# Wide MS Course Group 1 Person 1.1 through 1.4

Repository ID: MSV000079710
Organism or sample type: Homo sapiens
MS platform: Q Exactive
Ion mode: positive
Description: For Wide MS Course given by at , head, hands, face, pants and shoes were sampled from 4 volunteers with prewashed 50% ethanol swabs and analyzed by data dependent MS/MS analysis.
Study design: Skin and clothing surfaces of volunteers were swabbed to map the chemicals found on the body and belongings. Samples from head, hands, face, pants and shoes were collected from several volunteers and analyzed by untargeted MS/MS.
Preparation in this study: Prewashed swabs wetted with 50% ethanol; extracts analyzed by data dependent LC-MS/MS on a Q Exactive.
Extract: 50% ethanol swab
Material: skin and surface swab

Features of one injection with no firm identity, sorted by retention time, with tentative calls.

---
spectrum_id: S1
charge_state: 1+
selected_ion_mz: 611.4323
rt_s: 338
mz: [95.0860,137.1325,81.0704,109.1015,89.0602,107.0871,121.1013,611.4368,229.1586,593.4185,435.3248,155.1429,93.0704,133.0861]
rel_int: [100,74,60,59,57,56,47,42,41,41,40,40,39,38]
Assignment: Tentative composition C38H59O6+.
Peaks:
  81.0704 = C6H9+
  93.0704 = C7H9+
  95.0860 = C7H11+
  109.1015 = C8H13+
  137.1325 = C10H17+
  155.1429 = C10H19O+
  229.1586 = C16H21O+
  435.3248 = C30H43O2+
  593.4185 = C38H57O5+ (H2O lost)
  611.4368 = C38H59O6+ (precursor)

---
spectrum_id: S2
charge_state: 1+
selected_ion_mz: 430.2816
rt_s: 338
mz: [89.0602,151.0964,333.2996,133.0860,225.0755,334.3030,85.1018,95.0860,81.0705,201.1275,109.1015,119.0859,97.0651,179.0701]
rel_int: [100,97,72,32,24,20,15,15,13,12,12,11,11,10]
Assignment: Tentatively 2-[2-(2-tridecoxyethoxy)ethoxy]ethyl hydrogen sulfate, CCCCCCCCCCCCCOCCOCCOCCOS(=O)(=O)O or a related isomer (C19H40O7S, [M+NH4]+). This scan alone may not settle the call.
Structure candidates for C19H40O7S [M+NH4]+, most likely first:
  2-[2-(2-tridecoxyethoxy)ethoxy]ethyl hydrogen sulfate, CCCCCCCCCCCCCOCCOCCOCCOS(=O)(=O)O, p=58%
  other, p=42%
Peaks:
  81.0705 = C6H9+
  85.1018 = C6H13+
  89.0602 = C4H9O2+
  95.0860 = C7H11+
  97.0651 = C6H9O+
  109.1015 = C8H13+
  119.0859 = C9H11+
  133.0860 = C6H13O3+
  151.0964 = C6H15O4+
  179.0701 = C10H11O3+
  201.1275 = C14H17O+
  333.2996 = C19H41O4+ (H3NO3S lost)

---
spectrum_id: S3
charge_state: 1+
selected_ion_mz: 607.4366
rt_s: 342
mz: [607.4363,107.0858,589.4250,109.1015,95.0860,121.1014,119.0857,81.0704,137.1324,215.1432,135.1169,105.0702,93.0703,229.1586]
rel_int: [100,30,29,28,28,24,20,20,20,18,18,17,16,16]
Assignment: Neutral losses: H2O to 589.4250. By mass alone: 137.1324 C10H17+, 135.1169 C10H15+, 119.0857 C9H11+, 109.1015 C8H13+, 107.0858 C8H11+, 105.0702 C8H9+, 95.0860 C7H11+, 93.0703 C7H9+, 81.0704 C6H9+.

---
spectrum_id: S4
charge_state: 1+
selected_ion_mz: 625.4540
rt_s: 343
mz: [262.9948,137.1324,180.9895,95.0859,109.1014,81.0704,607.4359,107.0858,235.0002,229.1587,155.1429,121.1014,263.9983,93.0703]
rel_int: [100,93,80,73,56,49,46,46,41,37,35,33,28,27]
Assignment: By mass alone: 137.1324 C10H17+, 109.1014 C8H13+, 107.0858 C8H11+, 95.0859 C7H11+, 93.0703 C7H9+, 81.0704 C6H9+.

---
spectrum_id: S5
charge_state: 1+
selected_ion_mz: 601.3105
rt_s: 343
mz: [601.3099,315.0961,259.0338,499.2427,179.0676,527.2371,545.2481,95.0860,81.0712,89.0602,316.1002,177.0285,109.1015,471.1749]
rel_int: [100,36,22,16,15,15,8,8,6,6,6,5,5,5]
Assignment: Neutral losses: C4H8 to 545.2481. By mass alone: 109.1015 C8H13+, 95.0860 C7H11+, 89.0602 C4H9O2+.

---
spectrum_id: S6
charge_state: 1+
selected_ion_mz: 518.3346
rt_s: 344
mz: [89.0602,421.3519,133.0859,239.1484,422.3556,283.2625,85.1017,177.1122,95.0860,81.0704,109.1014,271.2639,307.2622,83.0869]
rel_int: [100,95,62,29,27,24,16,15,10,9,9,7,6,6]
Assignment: Tentatively CCCCCCCCCCCCCOCCOCCOCCOCCOCCOS(=O)(=O)O or a related isomer (C23H48O9S, [M+NH4]+). This scan alone may not settle the call.
Structure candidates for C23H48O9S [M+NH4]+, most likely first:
  CCCCCCCCCCCCCOCCOCCOCCOCCOCCOS(=O)(=O)O, p=62%
  other, p=38%
Peaks:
  81.0704 = C6H9+
  85.1017 = C6H13+
  89.0602 = C4H9O2+
  95.0860 = C7H11+
  109.1014 = C8H13+
  133.0859 = C6H13O3+
  177.1122 = C8H17O4+
  239.1484 = C10H23O6+
  271.2639 = C17H35O2+
  283.2625 = C18H35O2+
  307.2622 = C20H35O2+
  421.3519 = C23H49O6+ (H3NO3S lost)

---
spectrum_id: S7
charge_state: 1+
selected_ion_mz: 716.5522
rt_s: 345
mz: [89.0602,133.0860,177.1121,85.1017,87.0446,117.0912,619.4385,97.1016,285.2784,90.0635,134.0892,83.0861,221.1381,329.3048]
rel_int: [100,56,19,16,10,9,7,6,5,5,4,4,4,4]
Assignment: Tentatively CCCCCCCCCCCCCCOCCOCCOCCOCCOCCOCCOCCOCCOCCOCCOCCO or a related isomer (C36H74O12, [M+NH4]+).
Structure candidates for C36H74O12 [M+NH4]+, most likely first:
  CCCCCCCCCCCCCCOCCOCCOCCOCCOCCOCCOCCOCCOCCOCCOCCO, p=69%
  other, p=31%
Peaks:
  83.0861 = C6H11+
  85.1017 = C6H13+
  87.0446 = C4H7O2+
  89.0602 = C4H9O2+
  97.1016 = C7H13+
  117.0912 = C6H13O2+
  133.0860 = C6H13O3+
  177.1121 = C8H17O4+
  285.2784 = C18H37O2+

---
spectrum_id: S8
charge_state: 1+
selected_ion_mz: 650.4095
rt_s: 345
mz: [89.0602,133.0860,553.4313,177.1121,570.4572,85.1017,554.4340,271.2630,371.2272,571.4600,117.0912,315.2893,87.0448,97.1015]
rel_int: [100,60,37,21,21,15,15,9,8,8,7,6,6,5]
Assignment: By mass alone: 133.0860 C6H13O3+, 117.0912 C6H13O2+, 97.1015 C7H13+, 89.0602 C4H9O2+, 87.0448 C4H7O2+, 85.1017 C6H13+.

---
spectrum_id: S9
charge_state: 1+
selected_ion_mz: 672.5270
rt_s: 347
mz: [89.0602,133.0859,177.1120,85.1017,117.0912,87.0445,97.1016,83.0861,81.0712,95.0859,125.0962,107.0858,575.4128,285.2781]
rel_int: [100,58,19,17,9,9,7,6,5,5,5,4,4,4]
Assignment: C34H74NO11+; most likely C34H70O11 as [M+NH4]+. No structure assigned.
Structure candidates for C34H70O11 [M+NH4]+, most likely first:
  CCCCCCCCCCCCCCOCCOCCOCCOCCOCCOCCOCCOCCOCCOCCO, p=21%
  other, p=79%
Peaks:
  83.0861 = C6H11+
  85.1017 = C6H13+
  87.0445 = C4H7O2+
  89.0602 = C4H9O2+
  95.0859 = C7H11+
  97.1016 = C7H13+
  107.0858 = C8H11+
  117.0912 = C6H13O2+
  133.0859 = C6H13O3+
  177.1120 = C8H17O4+

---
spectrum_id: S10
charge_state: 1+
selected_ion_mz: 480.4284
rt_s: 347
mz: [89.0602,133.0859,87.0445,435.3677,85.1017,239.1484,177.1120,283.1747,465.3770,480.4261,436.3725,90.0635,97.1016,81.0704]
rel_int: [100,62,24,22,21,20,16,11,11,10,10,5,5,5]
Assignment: Tentatively 2-[2-[2-[2-(2-hexadecoxyethoxy)ethoxy]ethoxy]ethoxy]ethanol, CCCCCCCCCCCCCCCCOCCOCCOCCOCCOCCO or a related isomer (C26H54O6, [M+NH4]+).
Structure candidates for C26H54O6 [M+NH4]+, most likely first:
  2-[2-[2-[2-(2-hexadecoxyethoxy)ethoxy]ethoxy]ethoxy]ethanol, CCCCCCCCCCCCCCCCOCCOCCOCCOCCOCCO, p=57%
  other, p=43%
Peaks:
  81.0704 = C6H9+
  85.1017 = C6H13+
  87.0445 = C4H7O2+
  97.1016 = C7H13+
  239.1484 = C10H23O6+
  435.3677 = C24H51O6+ (C2H7N lost)
  480.4261 = C26H58NO6+ (precursor)

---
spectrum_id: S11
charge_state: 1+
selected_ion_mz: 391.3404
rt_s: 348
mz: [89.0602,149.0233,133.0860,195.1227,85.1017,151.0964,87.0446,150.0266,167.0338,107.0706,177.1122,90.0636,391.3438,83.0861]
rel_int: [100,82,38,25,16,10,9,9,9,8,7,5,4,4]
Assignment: Likely 2-[2-[2-(2-tetradecoxyethoxy)ethoxy]ethoxy]ethanol, CCCCCCCCCCCCCCOCCOCCOCCOCCO or a close isomer (C22H46O5, [M+H]+).
Structure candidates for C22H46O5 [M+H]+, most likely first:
  2-[2-[2-(2-tetradecoxyethoxy)ethoxy]ethoxy]ethanol, CCCCCCCCCCCCCCOCCOCCOCCOCCO, p=70%
  other, p=30%
Peaks:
  83.0861 = C6H11+
  85.1017 = C6H13+
  87.0446 = C4H7O2+
  107.0706 = C4H11O3+
  151.0964 = C6H15O4+
  195.1227 = C8H19O5+
  391.3438 = C22H47O5+ (precursor)

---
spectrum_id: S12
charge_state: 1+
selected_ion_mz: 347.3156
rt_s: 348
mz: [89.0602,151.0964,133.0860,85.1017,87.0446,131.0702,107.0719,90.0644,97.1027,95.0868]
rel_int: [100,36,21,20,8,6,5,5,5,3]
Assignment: Likely 2-[2-(2-tetradecoxyethoxy)ethoxy]ethanol, CCCCCCCCCCCCCCOCCOCCOCCO or a close isomer (C20H42O4, [M+H]+).
Structure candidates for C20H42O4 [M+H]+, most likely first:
  2-[2-(2-tetradecoxyethoxy)ethoxy]ethanol, CCCCCCCCCCCCCCOCCOCCOCCO, p=72%
  other, p=28%
Peaks:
  85.1017 = C6H13+
  87.0446 = C4H7O2+
  131.0702 = C6H11O3+
  151.0964 = C6H15O4+

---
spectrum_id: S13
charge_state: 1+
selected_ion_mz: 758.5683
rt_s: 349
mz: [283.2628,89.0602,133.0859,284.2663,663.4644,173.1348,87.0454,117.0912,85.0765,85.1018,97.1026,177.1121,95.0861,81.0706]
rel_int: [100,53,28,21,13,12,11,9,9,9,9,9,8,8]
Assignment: By mass alone: 133.0859 C6H13O3+, 117.0912 C6H13O2+, 95.0861 C7H11+, 89.0602 C4H9O2+, 85.1018 C6H13+, 85.0765 C4H9N2+, 81.0706 C6H9+.

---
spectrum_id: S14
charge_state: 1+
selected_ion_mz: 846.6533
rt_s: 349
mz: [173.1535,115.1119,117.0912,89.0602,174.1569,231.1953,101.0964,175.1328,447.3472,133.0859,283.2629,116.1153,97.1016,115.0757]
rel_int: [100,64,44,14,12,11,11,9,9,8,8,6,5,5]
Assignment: C43H92NO14+; most likely C43H88O14 as [M+NH4]+. No structure assigned.
Structure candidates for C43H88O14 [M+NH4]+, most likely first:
  CCCCOCC(C)OCC(C)OCC(C)OCC(C)OCC(C)OCC(C)OCC(C)OCC(C)OCC(C)OCC(C)OCC(C)OCC(C)OCC(C)O (in silico), p=17%
  CCCCOC(C)COC(C)COC(C)COC(C)COC(C)COC(C)COC(C)COC(C)COC(C)COC(C)COC(C)COC(C)COC(C)CO, p=9%
  other, p=74%
Peaks:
  89.0602 = C4H9O2+
  97.1016 = C7H13+
  101.0964 = C6H13O+
  115.0757 = C6H11O2+
  115.1119 = C7H15O+
  117.0912 = C6H13O2+
  133.0859 = C6H13O3+
  173.1535 = C10H21O2+
  175.1328 = C9H19O3+
  231.1953 = C13H27O3+
  283.2629 = C18H35O2+
  447.3472 = C28H47O4+

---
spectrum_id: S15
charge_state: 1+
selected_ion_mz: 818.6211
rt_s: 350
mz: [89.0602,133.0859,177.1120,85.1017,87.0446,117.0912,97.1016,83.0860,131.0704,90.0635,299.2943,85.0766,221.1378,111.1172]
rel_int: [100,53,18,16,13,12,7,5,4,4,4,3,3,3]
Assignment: C41H88NO14+; most likely C41H84O14 as [M+NH4]+. No structure assigned.
Structure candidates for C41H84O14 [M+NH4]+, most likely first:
  CCCCCCCCCCCCCCCOCCOCCOCCOCCOCCOCCOCCOCCOCCOCCOCCOCCOCCO, p=50%
  other, p=50%
Peaks:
  83.0860 = C6H11+
  85.1017 = C6H13+
  87.0446 = C4H7O2+
  89.0602 = C4H9O2+
  97.1016 = C7H13+
  117.0912 = C6H13O2+
  131.0704 = C6H11O3+
  133.0859 = C6H13O3+
  177.1120 = C8H17O4+

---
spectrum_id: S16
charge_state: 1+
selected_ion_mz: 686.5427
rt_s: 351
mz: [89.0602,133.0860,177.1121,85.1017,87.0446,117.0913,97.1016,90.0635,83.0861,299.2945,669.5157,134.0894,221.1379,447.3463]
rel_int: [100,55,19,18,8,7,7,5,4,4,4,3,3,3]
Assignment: Tentatively CCCCCCCCCCCCCCCOCCOCCOCCOCCOCCOCCOCCOCCOCCOCCO or a related isomer (C35H72O11, [M+NH4]+). Class: Organooxygen compounds.
Structure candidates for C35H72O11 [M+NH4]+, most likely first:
  CCCCCCCCCCCCCCCOCCOCCOCCOCCOCCOCCOCCOCCOCCOCCO, p=40%
  other, p=60%
Peaks:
  83.0861 = C6H11+
  85.1017 = C6H13+
  87.0446 = C4H7O2+
  89.0602 = C4H9O2+
  97.1016 = C7H13+
  117.0913 = C6H13O2+
  133.0860 = C6H13O3+
  177.1121 = C8H17O4+
  299.2945 = C19H39O2+

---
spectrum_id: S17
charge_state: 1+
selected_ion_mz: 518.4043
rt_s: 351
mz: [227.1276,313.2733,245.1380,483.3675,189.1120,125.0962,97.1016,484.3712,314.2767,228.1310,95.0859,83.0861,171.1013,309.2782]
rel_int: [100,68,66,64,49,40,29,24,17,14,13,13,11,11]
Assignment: Tentative composition C28H56NO7+.
Peaks:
  83.0861 = C6H11+
  95.0859 = C7H11+
  97.1016 = C7H13+
  171.1013 = C9H15O3+
  189.1120 = C9H17O4+
  227.1276 = C12H19O4+
  245.1380 = C12H21O5+
  309.2782 = C20H37O2+
  313.2733 = C19H37O3+
  483.3675 = C28H51O6+ (H2O + NH3 lost)

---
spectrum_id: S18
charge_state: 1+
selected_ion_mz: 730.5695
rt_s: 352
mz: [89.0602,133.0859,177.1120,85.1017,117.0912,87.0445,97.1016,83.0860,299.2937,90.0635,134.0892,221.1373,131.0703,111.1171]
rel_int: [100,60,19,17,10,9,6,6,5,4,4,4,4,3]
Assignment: Tentatively CCCCCCCCCCCCCCCOCCOCCOCCOCCOCCOCCOCCOCCOCCOCCOCCO or a related isomer (C37H76O12, [M+NH4]+).
Structure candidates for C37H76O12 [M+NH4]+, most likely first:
  CCCCCCCCCCCCCCCOCCOCCOCCOCCOCCOCCOCCOCCOCCOCCOCCO, p=41%
  other, p=59%
Peaks:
  83.0860 = C6H11+
  85.1017 = C6H13+
  87.0445 = C4H7O2+
  89.0602 = C4H9O2+
  97.1016 = C7H13+
  117.0912 = C6H13O2+
  133.0859 = C6H13O3+
  177.1120 = C8H17O4+
  299.2937 = C19H39O2+

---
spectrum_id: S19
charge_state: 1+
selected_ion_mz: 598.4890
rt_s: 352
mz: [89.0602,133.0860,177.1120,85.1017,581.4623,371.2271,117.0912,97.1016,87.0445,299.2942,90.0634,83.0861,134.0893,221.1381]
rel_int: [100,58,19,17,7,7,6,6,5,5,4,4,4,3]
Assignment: Tentatively CCCCCCCCCCCCCCCOCCOCCOCCOCCOCCOCCOCCOCCO or a related isomer (C31H64O9, [M+NH4]+).
Structure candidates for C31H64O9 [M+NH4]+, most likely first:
  CCCCCCCCCCCCCCCOCCOCCOCCOCCOCCOCCOCCOCCO, p=68%
  other, p=32%
Peaks:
  83.0861 = C6H11+
  85.1017 = C6H13+
  87.0445 = C4H7O2+
  97.1016 = C7H13+
  117.0912 = C6H13O2+
  299.2942 = C19H39O2+
  371.2271 = C16H35O9+
  581.4623 = C31H65O9+ (NH3 lost)

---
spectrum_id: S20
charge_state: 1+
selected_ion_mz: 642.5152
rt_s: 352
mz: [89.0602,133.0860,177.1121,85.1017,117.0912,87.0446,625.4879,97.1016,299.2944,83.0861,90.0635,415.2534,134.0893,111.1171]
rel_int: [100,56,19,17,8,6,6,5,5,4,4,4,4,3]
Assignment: Tentatively CCCCCCCCCCCCCCCOCCOCCOCCOCCOCCOCCOCCOCCOCCO or a related isomer (C33H68O10, [M+NH4]+).
Structure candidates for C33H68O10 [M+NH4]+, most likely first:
  CCCCCCCCCCCCCCCOCCOCCOCCOCCOCCOCCOCCOCCOCCO, p=52%
  other, p=48%
Peaks:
  83.0861 = C6H11+
  85.1017 = C6H13+
  87.0446 = C4H7O2+
  89.0602 = C4H9O2+
  97.1016 = C7H13+
  117.0912 = C6H13O2+
  133.0860 = C6H13O3+
  177.1121 = C8H17O4+
  299.2944 = C19H39O2+
  625.4879 = C33H69O10+ (NH3 lost)

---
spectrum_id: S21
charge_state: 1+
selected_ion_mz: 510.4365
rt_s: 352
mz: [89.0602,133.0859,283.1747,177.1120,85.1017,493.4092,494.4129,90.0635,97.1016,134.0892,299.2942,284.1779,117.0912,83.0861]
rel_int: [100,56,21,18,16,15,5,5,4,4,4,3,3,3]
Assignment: Tentatively CCCCCCCCCCCCCCCOCCOCCOCCOCCOCCOCCO or a related isomer (C27H56O7, [M+NH4]+). Class: Organooxygen compounds.
Structure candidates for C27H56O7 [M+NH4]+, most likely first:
  CCCCCCCCCCCCCCCOCCOCCOCCOCCOCCOCCO, p=51%
  other, p=49%
Peaks:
  85.1017 = C6H13+
  97.1016 = C7H13+
  283.1747 = C12H27O7+
  493.4092 = C27H57O7+ (NH3 lost)

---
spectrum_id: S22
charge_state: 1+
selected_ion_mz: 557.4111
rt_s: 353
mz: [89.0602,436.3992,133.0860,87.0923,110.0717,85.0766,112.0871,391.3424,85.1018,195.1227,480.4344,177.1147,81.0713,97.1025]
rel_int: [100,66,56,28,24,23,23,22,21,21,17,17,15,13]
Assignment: By mass alone: 133.0860 C6H13O3+, 112.0871 C5H10N3+, 89.0602 C4H9O2+, 87.0923 C4H11N2+, 85.1018 C6H13+, 85.0766 C4H9N2+.

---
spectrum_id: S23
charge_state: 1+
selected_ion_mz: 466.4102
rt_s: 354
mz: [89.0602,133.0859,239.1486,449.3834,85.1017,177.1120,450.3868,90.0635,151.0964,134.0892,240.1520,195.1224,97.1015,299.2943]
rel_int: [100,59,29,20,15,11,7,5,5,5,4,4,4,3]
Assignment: Tentatively CCCCCCCCCCCCCCCOCCOCCOCCOCCOCCO or a related isomer (C25H52O6, [M+NH4]+).
Structure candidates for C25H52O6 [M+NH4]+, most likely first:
  CCCCCCCCCCCCCCCOCCOCCOCCOCCOCCO, p=54%
  other, p=46%
Peaks:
  85.1017 = C6H13+
  151.0964 = C6H15O4+
  195.1224 = C8H19O5+
  239.1486 = C10H23O6+
  449.3834 = C25H53O6+ (NH3 lost)

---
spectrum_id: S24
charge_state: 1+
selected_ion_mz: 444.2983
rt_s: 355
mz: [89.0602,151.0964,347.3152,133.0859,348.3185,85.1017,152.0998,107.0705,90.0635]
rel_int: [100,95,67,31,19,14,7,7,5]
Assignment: Likely 2-[2-(2-tetradecoxyethoxy)ethoxy]ethyl hydrogen sulfate, CCCCCCCCCCCCCCOCCOCCOCCOS(=O)(=O)O or a close isomer (C20H42O7S, [M+NH4]+).
Structure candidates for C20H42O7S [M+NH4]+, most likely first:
  2-[2-(2-tetradecoxyethoxy)ethoxy]ethyl hydrogen sulfate, CCCCCCCCCCCCCCOCCOCCOCCOS(=O)(=O)O, p=72%
  other, p=28%
Peaks:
  85.1017 = C6H13+
  89.0602 = C4H9O2+
  107.0705 = C4H11O3+
  133.0859 = C6H13O3+
  151.0964 = C6H15O4+
  347.3152 = C20H43O4+ (H3NO3S lost)

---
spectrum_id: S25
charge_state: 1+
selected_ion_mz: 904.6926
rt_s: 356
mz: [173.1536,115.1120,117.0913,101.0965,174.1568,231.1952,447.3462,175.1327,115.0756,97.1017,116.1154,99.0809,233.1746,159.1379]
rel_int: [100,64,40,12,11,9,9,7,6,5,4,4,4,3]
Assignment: Tentative composition C46H98NO15+.
Structure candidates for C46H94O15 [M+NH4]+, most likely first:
  CCCCOCC(C)OCC(C)OCC(C)OCC(C)OCC(C)OCC(C)OCC(C)OCC(C)OCC(C)OCC(C)OCC(C)OCC(C)OCC(C)OCC(C)O, p=43%
  CCCCOC(C)COC(C)COC(C)COC(C)COC(C)COC(C)COC(C)COC(C)COC(C)COC(C)COC(C)COC(C)COC(C)COC(C)CO, p=9%
  other, p=48%
Peaks:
  97.1017 = C7H13+
  101.0965 = C6H13O+
  115.0756 = C6H11O2+
  115.1120 = C7H15O+
  117.0913 = C6H13O2+
  173.1536 = C10H21O2+
  175.1327 = C9H19O3+
  231.1952 = C13H27O3+
  447.3462 = C28H47O4+

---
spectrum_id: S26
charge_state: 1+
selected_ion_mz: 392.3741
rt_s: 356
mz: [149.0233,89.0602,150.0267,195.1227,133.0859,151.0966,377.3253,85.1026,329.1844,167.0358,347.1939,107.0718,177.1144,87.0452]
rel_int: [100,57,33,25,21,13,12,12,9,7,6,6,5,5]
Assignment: Tentative composition C22H50NO4+.

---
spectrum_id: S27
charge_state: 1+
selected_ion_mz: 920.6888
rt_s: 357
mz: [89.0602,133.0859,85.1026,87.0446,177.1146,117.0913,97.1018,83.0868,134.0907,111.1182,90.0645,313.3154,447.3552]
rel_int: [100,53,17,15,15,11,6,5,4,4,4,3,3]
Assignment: Tentatively CCCCCCCCCCCCCCCCOCCOCCOCCOCCOCCOCCOCCOCCOCCOCCOCCOCCOCCOCCOCCO or a related isomer (C46H94O16, [M+NH4]+). Class: Organooxygen compounds.
Structure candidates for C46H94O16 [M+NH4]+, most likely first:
  CCCCCCCCCCCCCCCCOCCOCCOCCOCCOCCOCCOCCOCCOCCOCCOCCOCCOCCOCCOCCO, p=37%
  other, p=63%
Peaks:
  87.0446 = C4H7O2+
  89.0602 = C4H9O2+
  97.1018 = C7H13+
  117.0913 = C6H13O2+
  133.0859 = C6H13O3+
  177.1146 = C11H15NO+•

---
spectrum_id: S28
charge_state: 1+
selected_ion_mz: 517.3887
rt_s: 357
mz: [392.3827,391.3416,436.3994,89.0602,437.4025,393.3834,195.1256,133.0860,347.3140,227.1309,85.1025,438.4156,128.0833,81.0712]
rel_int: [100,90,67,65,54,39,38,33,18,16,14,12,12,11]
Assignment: By mass alone: 133.0860 C6H13O3+, 89.0602 C4H9O2+.

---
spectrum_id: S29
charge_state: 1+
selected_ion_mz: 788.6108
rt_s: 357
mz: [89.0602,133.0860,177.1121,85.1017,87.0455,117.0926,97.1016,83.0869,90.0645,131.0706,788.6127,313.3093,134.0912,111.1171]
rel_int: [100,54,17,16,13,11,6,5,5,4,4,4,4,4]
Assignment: Tentatively CCCCCCCCCCCCCCCCOCCOCCOCCOCCOCCOCCOCCOCCOCCOCCOCCOCCO or a related isomer (C40H82O13, [M+NH4]+).
Structure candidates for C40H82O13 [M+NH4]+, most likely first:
  CCCCCCCCCCCCCCCCOCCOCCOCCOCCOCCOCCOCCOCCOCCOCCOCCOCCO, p=38%
  CCCCCCCCC(CCCCCC)COCCOCCOCCOCCOCCOCCOCCOCCOCCOCCOCCOCCO, p=5%
  CCCCCCCCCCCCC(CC)COCCOCCOCCOCCOCCOCCOCCOCCOCCOCCOCCOCCO, p=4%
  other, p=53%
Peaks:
  85.1017 = C6H13+
  89.0602 = C4H9O2+
  97.1016 = C7H13+
  131.0706 = C6H11O3+
  133.0860 = C6H13O3+
  177.1121 = C8H17O4+
  788.6127 = C40H86NO13+ (precursor)
